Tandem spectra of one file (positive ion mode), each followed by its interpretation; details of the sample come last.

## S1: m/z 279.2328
[67.0553, 41][C5H7+] [68.0594, 5] [79.0545, 16][C6H7+] [81.0704, 79][C6H9+] [82.0731, 4] [91.0543, 12][C7H7+] [93.0703, 27][C7H9+] [95.0860, 100][C7H11+] [96.0878, 7] [105.0714, 8] [107.0870, 25] [108.0882, 4] [109.1015, 45][C8H13+] [119.0850, 4] [121.1017, 11][C9H13+] [123.1186, 21] [131.0852, 19][C10H11+] [133.1008, 8][C10H13+] [135.0803, 8][C9H11O+] [135.1176, 17][C10H15+] [137.1338, 8][C10H17+] [145.1008, 13][C11H13+] [147.1181, 7][C11H15+] [149.0948, 4] [149.1327, 15][C11H17+] [151.1454, 3] [159.1172, 6] [161.0974, 3] [163.1134, 3] [163.1472, 3] [173.1347, 9] [177.1289, 4] [187.1517, 6] [193.1246, 4] [193.1585, 3] [279.2331, 6][C18H31O2+ precursor]
Interpretation: Probably FA 18:3, C18H30O2, as [M+H]+. Confidence 0.81. Retention time: 419 s.

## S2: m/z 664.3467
[106.0659, 8][C7H8N+] [119.0833, 6] [121.0990, 4] [122.0585, 12] [133.0986, 5] [140.0723, 17] [152.0710, 29][C8H10NO2+] [161.1352, 4] [170.0818, 17][C8H12NO3+] [188.0918, 61][C8H14NO4+] [189.0961, 5] [203.1789, 9] [206.1027, 27][C8H16NO5+] [220.0344, 17] [250.0503, 7][C15H8NO3+] [276.0681, 8] [294.0728, 18] [361.2761, 100] [362.2788, 21] [363.2830, 5] [375.1851, 4] [403.1605, 4] [437.2005, 6] [457.2343, 11] [562.2915, 29][C27H47O10P+•] [563.2970, 13] [580.3048, 73][C30H47NO8P+] [581.3082, 27] [582.3058, 5][C26H49NO11P+] [610.3113, 9] [611.3194, 5][C28H52O12P+] [622.0328, 4] [628.3309, 11] [629.3239, 5] [662.3358, 6] [664.3418, 7]
Interpretation: Likely formula C31H54NO12P ([M+H]+, ion C31H55NO12P+). Confidence 0.81. Retention time: 394 s.
Ranked candidates for C31H54NO12P [M+H]+: CCCCCC=CCC=CCC=CCC=CCCCC(=O)OC(CO)COP(=O)(O)OCCNCC1(O)OCC(O)C(O)C1O (in silico): 13%; CCCCCC=CCC=CCC=CCC=CCCCC(=O)OCC(O)COP(=O)(O)OCCNCC1(O)OCC(O)C(O)C1O (in silico): 6%; something else: 81%

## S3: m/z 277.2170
[67.0558, 19] [69.0702, 7][C5H9+] [79.0552, 44][C6H7+] [81.0696, 44][C6H9+] [91.0539, 29][C7H7+] [93.0700, 100][C7H9+] [95.0483, 8] [95.0849, 56][C7H11+] [97.0657, 7][C6H9O+] [105.0698, 39][C8H9+] [107.0867, 45][C8H11+] [108.0912, 10] [109.0652, 7][C7H9O+] [109.1018, 35][C8H13+] [119.0883, 19] [121.1017, 40][C9H13+] [129.0714, 11] [131.0837, 19] [132.0892, 7] [133.1029, 10] [135.1163, 49][C10H15+] [136.1189, 13] [143.0868, 16][C11H11+] [144.0929, 7] [145.1006, 18][C11H13+] [147.1165, 11][C11H15+] [149.1337, 15][C11H17+] [150.1400, 7] [151.1112, 32][C10H15O+] [161.0925, 7] [161.1321, 8][C12H17+] [163.1128, 15][C11H15O+] [177.1257, 7] [179.1432, 10][C12H19O+] [235.1695, 10][C15H23O2+] [277.2156, 33][C18H29O2+ precursor]
Interpretation: Composition C18H29O2+; not identified further. A better scan would help confirm this. Confidence 0.98. Retention time: 431 s.

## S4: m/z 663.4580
[317.2096, 7][C18H30NaO3+] [325.2139, 13][C20H30NaO2+] [326.2165, 3] [341.2094, 9][C20H30NaO3+] [342.2130, 2] [343.2249, 100][C20H32NaO3+] [344.2281, 24] [345.2347, 4] [367.2243, 4][C22H32NaO3+]
Interpretation: Tentative composition C40H64NaO6+. A better scan would help confirm this. Confidence 0.70. Retention time: 437 s.

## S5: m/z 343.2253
[83.0819, 40] [95.0861, 88][C7H11+] [109.1018, 43][C8H13+] [119.0865, 52][C9H11+] [129.0716, 59] [131.0860, 42][C10H11+] [133.1042, 58] [145.1022, 39][C11H13+] [155.0844, 47] [159.1165, 40][C12H15+] [160.1121, 43] [173.1338, 43][C13H17+] [199.1470, 47] [298.2527, 47] [325.2141, 67][C20H30NaO2+] [326.2513, 64] [341.1587, 44] [341.2068, 100] [343.2234, 66][C20H32NaO3+ precursor]
Interpretation: Tentative composition C20H32NaO3+. Confidence 0.65. Retention time: 424 s.

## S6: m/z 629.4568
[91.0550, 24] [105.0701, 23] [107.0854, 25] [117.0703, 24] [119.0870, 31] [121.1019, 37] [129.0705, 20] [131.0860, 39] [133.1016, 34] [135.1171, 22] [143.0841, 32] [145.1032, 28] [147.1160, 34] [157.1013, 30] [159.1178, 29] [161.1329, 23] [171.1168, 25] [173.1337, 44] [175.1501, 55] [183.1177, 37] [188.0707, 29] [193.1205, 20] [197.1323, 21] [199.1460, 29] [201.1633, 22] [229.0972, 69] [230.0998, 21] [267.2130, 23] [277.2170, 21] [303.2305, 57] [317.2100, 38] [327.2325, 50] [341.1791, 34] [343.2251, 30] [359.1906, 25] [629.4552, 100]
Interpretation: Small ions: 171.1168 C13H15+, 161.1329 C12H17+, 159.1178 C12H15+, 157.1013 C12H13+, 135.1171 C10H15+, 133.1016 C10H13+, 131.0860 C10H11+, 129.0705 C10H9+, 121.1019 C9H13+, 117.0703 C9H9+, 107.0854 C8H11+, 105.0701 C8H9+, 91.0550 C7H7+. Retention time: 437 s.

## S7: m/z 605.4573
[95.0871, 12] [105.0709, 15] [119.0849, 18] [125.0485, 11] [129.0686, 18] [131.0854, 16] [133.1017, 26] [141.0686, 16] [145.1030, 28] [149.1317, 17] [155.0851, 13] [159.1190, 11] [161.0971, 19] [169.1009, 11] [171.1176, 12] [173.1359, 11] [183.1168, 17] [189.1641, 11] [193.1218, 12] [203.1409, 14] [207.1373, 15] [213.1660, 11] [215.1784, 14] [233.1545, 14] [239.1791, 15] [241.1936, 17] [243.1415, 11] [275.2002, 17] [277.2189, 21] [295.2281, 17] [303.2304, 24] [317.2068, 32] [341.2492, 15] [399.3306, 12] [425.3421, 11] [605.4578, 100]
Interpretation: Tentative composition C40H61O4+. Retention time: 432 s.

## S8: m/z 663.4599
[317.2098, 25][C18H30NaO3+] [318.2127, 5] [325.2144, 14][C20H30NaO2+] [326.2165, 3] [327.2310, 3] [341.2095, 8][C20H30NaO3+] [343.2251, 100][C20H32NaO3+] [344.2284, 19] [345.2392, 14] [346.2432, 3] [367.2241, 9][C22H32NaO3+] [368.2291, 2] [369.2403, 5][C22H34NaO3+]
Interpretation: Tentative composition C40H64NaO6+. A better scan would help confirm this. Confidence 0.71. Retention time: 438 s.

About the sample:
Species: Homo sapiens
MS platform: maXis
Study design: Human plasma from a cohort with HIV, AIDS and depression, plus healthy participants, was profiled to test a low-biomass untargeted metabolomics protocol. Groups are defined by health status, and extraction blanks are included.
This injection: clinical group: healthy; rerun: yes; method: C18 reverse phase, positive ESI, Bruker maXis Impact HD; extract: ethanol-water (9:1); material: blood plasma
Title: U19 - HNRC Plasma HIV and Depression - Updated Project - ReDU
